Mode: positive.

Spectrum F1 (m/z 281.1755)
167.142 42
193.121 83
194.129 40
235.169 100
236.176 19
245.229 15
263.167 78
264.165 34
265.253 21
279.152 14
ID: Mass differences fit H2O to 263.167. No formula scored well. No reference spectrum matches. Retention time: 7.9 min.

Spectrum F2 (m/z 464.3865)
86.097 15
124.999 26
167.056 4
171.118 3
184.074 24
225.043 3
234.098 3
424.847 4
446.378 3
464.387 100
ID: Tentative composition C25H55NO4P+. Confidence 0.56. Retention time: 10.1 min.
Peaks:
- 464.387 C25H55NO4P+ precursor
- 446.378 C25H53NO3P+ (loss of H2O)
- 184.074 C5H15NO4P+
- 171.118 C13H15+
- 86.097 C5H12N+

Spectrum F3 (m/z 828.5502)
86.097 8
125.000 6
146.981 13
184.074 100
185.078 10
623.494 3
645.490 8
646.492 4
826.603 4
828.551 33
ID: Tentative composition C46H80NNaO8P+. Likely class: Glycerophospholipids. Confidence 0.89. Retention time: 10.6 min.
Peaks:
- 828.551 C46H80NNaO8P+ precursor
- 86.097 C5H12N+

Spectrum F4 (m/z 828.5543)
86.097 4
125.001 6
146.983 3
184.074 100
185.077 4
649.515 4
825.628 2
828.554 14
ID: Likely the lipid PC 40:9 (C48H78NO8P, [M+H]+). Confidence 0.87. Retention time: 12.3 min.
Peaks:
- 828.554 C48H79NO8P+ precursor
- 184.074 C5H15NO4P+
- 125.001 C2H6O4P+

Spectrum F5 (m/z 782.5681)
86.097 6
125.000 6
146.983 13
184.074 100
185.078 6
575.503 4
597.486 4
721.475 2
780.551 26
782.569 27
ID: Tentative composition C44H81NO8P+. Likely class: Glycerophospholipids. Confidence 0.70. Retention time: 12.1 min.
Peaks:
- 782.569 C44H81NO8P+ precursor
- 597.486 C32H70O7P+
- 184.074 C5H15NO4P+
- 125.000 C2H6O4P+
- 86.097 C5H12N+

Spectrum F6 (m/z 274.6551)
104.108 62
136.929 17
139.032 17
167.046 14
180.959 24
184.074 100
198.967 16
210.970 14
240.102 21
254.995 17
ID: No formula scored well. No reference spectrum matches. Retention time: 8.8 min.

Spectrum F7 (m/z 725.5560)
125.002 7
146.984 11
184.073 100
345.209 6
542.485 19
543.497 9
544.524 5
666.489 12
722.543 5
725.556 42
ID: Ion C41H78N2O6P+, likely [M+H]+ of C41H77N2O6P; structure open. This scan alone may not settle the call. Confidence 0.71. Retention time: 9.5 min.
Peaks:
- 666.489 C38H69NO6P+ (loss of C3H9N)
- 543.497 C40H63+
- 184.073 C5H15NO4P+
- 125.002 C2H6O4P+

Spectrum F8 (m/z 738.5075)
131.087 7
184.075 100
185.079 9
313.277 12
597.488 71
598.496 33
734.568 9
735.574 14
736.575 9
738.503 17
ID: The ion is C41H73NO8P+. Retention time: 12.7 min.

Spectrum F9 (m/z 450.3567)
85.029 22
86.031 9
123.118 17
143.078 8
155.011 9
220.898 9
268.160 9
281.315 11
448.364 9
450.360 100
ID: Tentative composition C27H48NO4+. This scan alone may not settle the call. Retention time: 8.9 min.

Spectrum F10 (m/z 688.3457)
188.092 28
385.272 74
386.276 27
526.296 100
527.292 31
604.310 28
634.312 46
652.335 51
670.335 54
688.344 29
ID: Mass differences fit C6H10O5 to 526.296. No formula scored well. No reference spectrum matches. Retention time: 7.9 min.

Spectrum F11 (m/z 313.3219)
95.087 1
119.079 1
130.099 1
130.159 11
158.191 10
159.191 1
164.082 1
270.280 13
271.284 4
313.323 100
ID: Tentative composition C19H41N2O+. Confidence 0.76. Retention time: 10.5 min.
Peaks:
- 313.323 C19H41N2O+ precursor
- 270.280 C17H36NO+ (loss of C2H5N)
- 158.191 C10H24N+
- 130.159 C8H20N+
- 95.087 C7H11+

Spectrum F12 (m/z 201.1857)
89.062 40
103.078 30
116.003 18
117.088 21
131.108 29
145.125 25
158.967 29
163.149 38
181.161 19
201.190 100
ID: Mass differences fit C4H8 to 145.125. Fragments with one fitting formula: 131.108 C7H15O2+. No formula scored well. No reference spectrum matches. Retention time: 8.9 min.

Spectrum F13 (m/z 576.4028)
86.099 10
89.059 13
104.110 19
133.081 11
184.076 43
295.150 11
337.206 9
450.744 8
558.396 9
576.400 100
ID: Mass differences fit H2O to 558.396. Fragments with one fitting formula: 89.059 C4H9O2+. Possible markers: 89.059 (polyethylene glycol unit). No formula scored well. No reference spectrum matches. Retention time: 9.6 min.

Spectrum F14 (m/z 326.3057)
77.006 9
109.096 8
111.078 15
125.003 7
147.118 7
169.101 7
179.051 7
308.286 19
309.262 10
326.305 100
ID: No formula scored well. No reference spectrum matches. Retention time: 9.8 min.

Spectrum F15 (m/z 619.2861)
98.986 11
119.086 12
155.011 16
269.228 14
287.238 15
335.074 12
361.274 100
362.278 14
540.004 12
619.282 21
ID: A weak lead: LPI 18:2, C27H49O12P, [M+Na]+. This ion alone may not settle the call. Confidence 0.62. Retention time: 8.0 min.
Peaks:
- 619.282 C27H49NaO12P+ precursor
- 287.238 C20H31O+
- 269.228 C20H29+
- 119.086 C9H11+

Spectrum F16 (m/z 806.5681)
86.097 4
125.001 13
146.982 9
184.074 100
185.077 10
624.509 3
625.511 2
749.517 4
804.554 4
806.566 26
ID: Ion C46H81NO8P+, likely [M+H]+ of C46H80NO8P; structure open. Likely class: Glycerophospholipids. Confidence 0.89. Retention time: 9.4 min.
Peaks:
- 806.566 C46H81NO8P+ precursor
- 184.074 C5H15NO4P+
- 125.001 C2H6O4P+
- 86.097 C5H12N+

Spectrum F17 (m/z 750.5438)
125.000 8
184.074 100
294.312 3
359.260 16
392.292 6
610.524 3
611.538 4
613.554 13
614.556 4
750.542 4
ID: Tentative composition C43H77NO7P+. Likely class: Glycerophospholipids. Confidence 0.82. Retention time: 12.4 min.
Peaks:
- 750.542 C43H77NO7P+ precursor
- 359.260 C23H35O3+
- 184.074 C5H15NO4P+
- 125.000 C2H6O4P+

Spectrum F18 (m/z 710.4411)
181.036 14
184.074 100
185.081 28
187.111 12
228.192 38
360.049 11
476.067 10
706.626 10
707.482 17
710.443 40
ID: No formula scored well. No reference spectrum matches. Retention time: 10.1 min.

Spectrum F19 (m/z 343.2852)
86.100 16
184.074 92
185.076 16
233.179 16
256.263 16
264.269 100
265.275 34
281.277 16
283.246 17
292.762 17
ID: No formula scored well. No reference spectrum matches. Retention time: 10.0 min.

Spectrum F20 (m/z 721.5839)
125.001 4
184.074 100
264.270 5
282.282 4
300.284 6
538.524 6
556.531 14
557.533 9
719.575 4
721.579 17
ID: Likely the lipid SM 34:0;O3 (C39H81N2O7P, [M+H]+). Confidence 0.83. Retention time: 12.3 min.
Peaks:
- 557.533 C38H69O2+
- 556.531 C34H70NO4+
- 538.524 C34H68NO3+
- 264.270 C18H34N+
- 184.074 C5H15NO4P+
- 125.001 C2H6O4P+

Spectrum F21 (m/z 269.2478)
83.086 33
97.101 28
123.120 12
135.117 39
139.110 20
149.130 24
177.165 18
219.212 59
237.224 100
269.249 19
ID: Mass differences fit CH4O to 237.224. Ranked ion formulas (unconfirmed): C17H33O2+ 0.92. Under C17H33O2+: main product ions: 237.224 C16H29O+, 219.212 C16H27+, 135.117 C10H15+, 83.086 C6H11+. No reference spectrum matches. Retention time: 11.5 min.

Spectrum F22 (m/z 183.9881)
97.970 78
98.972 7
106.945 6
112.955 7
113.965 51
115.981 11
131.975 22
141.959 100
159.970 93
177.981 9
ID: Likely inorganic or metal-containing ion. Confidence 0.80. Retention time: 14.1 min.

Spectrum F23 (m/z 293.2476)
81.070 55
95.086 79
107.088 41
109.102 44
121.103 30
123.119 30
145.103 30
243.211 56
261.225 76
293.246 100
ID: Fragments with one fitting formula: 109.102 C8H13+, 95.086 C7H11+, 81.070 C6H9+. No formula scored well. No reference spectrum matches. Retention time: 11.2 min.

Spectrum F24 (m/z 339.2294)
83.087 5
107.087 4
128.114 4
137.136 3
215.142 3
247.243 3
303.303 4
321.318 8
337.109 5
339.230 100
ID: Tentative composition C21H32NaO2+. This scan alone may not settle the call. Retention time: 11.1 min.

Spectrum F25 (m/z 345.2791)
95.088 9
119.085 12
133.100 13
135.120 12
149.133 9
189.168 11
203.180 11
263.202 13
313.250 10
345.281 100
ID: The ion is C23H37O2+. Retention time: 11.7 min.

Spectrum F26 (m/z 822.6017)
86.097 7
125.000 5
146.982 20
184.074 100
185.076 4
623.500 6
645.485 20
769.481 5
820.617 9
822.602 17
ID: Tentative composition C47H85NO8P+. Retention time: 11.6 min.
Peaks:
- 822.602 C47H85NO8P+ precursor
- 184.074 C5H15NO4P+
- 125.000 C2H6O4P+
- 86.097 C5H12N+

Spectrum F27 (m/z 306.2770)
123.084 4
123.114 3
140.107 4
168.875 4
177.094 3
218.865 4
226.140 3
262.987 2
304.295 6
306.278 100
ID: Tentative composition C18H37NNaO+. This ion alone may not settle the call. Retention time: 11.0 min.

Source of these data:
Sample origin: Mus musculus
Instrument: maXis 4G
Dose: undiluted
Setting: germ-free
Extract: methanol
Material: peripheral blood plasma
Project: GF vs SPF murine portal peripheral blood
Tags: blood, mouse, bile acids, portal, peripheral, SPF
